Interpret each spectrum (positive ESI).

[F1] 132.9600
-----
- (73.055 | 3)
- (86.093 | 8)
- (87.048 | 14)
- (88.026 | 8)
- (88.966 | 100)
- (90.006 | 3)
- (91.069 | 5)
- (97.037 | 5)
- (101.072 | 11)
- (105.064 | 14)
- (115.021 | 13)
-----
Reads as inorganic or metal-containing ion. A better scan would help confirm this. Retention time: 84 s.

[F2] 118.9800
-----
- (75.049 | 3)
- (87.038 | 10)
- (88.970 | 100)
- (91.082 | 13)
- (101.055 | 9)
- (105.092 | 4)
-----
Reads as inorganic or metal-containing ion. A better scan would help confirm this. Retention time: 12 s.

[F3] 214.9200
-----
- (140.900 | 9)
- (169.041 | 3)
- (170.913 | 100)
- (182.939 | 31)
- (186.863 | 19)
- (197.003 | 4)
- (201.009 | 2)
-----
Reads as inorganic or metal-containing ion. A better scan would help confirm this. Retention time: 93 s.

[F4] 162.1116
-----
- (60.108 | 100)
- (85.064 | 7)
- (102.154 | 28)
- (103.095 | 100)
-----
Tentative composition C7H16NO3+. A better scan would help confirm this. Some main peaks are unassigned, so the spectrum may be mixed. Retention time: 124 s.

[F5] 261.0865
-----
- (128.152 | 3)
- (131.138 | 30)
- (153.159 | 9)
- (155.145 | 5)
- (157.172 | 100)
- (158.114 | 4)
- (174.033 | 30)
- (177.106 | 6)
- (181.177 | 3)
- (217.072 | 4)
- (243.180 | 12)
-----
Composition C8H18N2NaO4S+; not identified further. A better scan would help confirm this. Some main peaks are unassigned, so the spectrum may be mixed. Retention time: 110 s.

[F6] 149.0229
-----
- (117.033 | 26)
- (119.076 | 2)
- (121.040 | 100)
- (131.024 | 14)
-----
Tentative composition C8H5O3+. A better scan would help confirm this. Some main peaks are unassigned, so the spectrum may be mixed. Retention time: 86 s.

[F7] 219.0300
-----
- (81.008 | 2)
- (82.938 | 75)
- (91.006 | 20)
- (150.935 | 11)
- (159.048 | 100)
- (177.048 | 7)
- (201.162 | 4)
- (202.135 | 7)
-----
Reads as inorganic or metal-containing ion. A better scan would help confirm this. Retention time: 108 s.

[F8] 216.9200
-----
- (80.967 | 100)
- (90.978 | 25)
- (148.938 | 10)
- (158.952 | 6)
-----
Reads as inorganic or metal-containing ion. Retention time: 105 s.

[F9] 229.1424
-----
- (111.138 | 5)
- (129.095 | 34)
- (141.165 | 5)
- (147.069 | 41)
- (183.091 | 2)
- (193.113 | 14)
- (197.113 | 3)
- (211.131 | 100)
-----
Tentative composition C12H21O4+. Retention time: 7 s.

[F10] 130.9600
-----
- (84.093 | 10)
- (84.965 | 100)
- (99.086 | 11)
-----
Reads as inorganic or metal-containing ion. A better scan would help confirm this. Retention time: 102 s.

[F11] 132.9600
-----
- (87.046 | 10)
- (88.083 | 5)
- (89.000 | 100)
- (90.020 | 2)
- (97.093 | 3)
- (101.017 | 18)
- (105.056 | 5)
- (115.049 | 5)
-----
Reads as inorganic or metal-containing ion. A better scan would help confirm this. Retention time: 12 s.

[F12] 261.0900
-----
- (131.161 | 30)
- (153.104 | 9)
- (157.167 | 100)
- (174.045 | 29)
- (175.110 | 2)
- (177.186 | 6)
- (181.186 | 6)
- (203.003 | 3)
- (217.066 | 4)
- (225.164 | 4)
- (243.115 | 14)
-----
Composition C8H18N2NaO4S+; not identified further. A better scan would help confirm this. Some main peaks are unassigned, so the spectrum may be mixed. Retention time: 114 s.

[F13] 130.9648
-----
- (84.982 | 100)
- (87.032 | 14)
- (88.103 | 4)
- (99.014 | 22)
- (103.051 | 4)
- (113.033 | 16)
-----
Reads as inorganic or metal-containing ion. A better scan would help confirm this. Retention time: 88 s.

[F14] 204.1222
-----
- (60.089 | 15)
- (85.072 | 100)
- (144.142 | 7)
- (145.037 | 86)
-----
Tentative composition C9H18NO4+. A better scan would help confirm this. Some main peaks are unassigned, so the spectrum may be mixed. Retention time: 121 s.

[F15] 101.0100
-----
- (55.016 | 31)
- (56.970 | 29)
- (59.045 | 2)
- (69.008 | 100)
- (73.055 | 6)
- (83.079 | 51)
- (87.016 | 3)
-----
Reads as inorganic or metal-containing ion. A better scan would help confirm this. Retention time: 89 s.

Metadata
Sample origin: Homo sapiens
Acquired on: LTQ Orbitrap Velos (Thermo Scientific)
Study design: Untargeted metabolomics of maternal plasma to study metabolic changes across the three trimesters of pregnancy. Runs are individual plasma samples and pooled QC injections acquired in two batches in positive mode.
Material: maternal plasma
Dataset: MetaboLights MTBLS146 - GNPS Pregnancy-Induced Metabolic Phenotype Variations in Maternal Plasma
Keywords: Homo sapiens
Repository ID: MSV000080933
